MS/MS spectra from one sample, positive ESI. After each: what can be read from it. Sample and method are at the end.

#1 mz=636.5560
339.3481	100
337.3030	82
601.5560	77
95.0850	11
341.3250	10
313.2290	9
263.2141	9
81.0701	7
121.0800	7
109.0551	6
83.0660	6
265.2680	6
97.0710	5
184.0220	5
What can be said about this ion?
Tentative composition C39H74NO5+. Some main peaks are unassigned, so the spectrum may be mixed. Observed at 29.6 min.

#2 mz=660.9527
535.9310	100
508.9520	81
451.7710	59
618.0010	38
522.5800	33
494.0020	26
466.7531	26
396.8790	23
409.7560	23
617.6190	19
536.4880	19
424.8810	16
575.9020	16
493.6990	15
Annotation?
Reads as inorganic or metal-containing ion. Observed at 29.6 min.

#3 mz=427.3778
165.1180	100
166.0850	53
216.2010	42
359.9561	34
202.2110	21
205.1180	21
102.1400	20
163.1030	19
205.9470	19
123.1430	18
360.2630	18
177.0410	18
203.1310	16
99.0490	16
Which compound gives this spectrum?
The ion is C26H51O4+. A better scan would help confirm this. Some main peaks are unassigned, so the spectrum may be mixed. Observed at 29.7 min.

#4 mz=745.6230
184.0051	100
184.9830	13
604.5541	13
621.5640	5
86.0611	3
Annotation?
Tentative composition C42H86N2O6P+. A better scan would help confirm this. Observed at 29.6 min.

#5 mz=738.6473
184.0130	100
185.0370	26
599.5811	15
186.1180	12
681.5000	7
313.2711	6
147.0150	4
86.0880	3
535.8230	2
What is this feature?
Tentative formulas, best first: C45H85N3NaO3+ (score 0.22, explains 49%). Observed at 29.7 min.

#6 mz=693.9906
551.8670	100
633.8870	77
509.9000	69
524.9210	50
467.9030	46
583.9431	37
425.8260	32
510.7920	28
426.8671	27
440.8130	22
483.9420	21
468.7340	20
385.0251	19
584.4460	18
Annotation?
Reads as inorganic or metal-containing ion. Observed at 29.6 min.

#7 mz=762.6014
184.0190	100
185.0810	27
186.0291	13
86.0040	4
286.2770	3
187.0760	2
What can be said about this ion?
Tentative composition C42H85NO8P+. Some main peaks are unassigned, so the spectrum may be mixed. Observed at 29.6 min.

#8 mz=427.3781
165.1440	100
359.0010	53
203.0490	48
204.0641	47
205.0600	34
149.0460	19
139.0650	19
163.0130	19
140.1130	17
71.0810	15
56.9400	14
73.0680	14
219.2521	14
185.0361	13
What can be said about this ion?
The ion is C26H51O4+. A better scan would help confirm this. Some main peaks are unassigned, so the spectrum may be mixed. Observed at 29.6 min.

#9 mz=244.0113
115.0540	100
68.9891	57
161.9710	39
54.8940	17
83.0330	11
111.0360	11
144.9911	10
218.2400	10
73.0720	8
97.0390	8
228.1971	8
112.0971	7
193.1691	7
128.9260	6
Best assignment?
No confident match or formula. Observed at 29.6 min.

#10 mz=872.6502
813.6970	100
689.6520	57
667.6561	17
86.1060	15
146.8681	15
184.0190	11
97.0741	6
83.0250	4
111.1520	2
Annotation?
The ion is C50H92NNaO7P+. A better scan would help confirm this. Some main peaks are unassigned, so the spectrum may be mixed. Observed at 29.6 min.

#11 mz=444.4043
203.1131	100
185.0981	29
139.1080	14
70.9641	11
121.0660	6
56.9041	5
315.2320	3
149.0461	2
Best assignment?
The ion is C26H54NO4+. A better scan would help confirm this. Some main peaks are unassigned, so the spectrum may be mixed. Observed at 29.6 min.

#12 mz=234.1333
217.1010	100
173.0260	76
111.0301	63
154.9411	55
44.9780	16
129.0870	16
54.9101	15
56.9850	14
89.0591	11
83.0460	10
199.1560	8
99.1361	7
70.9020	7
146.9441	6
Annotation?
Tentative composition C10H20NO5+. A better scan would help confirm this. Some main peaks are unassigned, so the spectrum may be mixed. Observed at 29.6 min.

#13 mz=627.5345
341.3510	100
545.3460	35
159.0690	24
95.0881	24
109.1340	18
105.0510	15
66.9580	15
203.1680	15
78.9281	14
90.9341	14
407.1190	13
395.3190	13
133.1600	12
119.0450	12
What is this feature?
Tentative composition C41H71O4+. Some main peaks are unassigned, so the spectrum may be mixed. Observed at 29.7 min.

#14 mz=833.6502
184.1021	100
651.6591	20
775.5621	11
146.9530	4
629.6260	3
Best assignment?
The ion is C47H91N2NaO6P+. A better scan would help confirm this. Observed at 29.6 min.

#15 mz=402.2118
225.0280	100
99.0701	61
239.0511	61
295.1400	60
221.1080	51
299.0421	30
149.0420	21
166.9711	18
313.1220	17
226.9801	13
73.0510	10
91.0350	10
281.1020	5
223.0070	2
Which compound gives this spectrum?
Reads as siloxane background ion. A better scan would help confirm this. Observed at 29.6 min.

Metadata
Organism: Homo sapiens
Acquired on: Orbitrap Eclipse
Study design: Lipidomics of NIST SRM 1950 reference plasma was used to test a capillary LC/nanoelectrospray method on an Orbitrap Tribrid instrument. MS/MS acquisition in the Orbitrap analyzer was compared with acquisition in the quadrupole linear ion trap (QLT), each in triplicate.
Material: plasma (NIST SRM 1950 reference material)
Method: MS/MS in quadrupole linear ion trap
Dataset: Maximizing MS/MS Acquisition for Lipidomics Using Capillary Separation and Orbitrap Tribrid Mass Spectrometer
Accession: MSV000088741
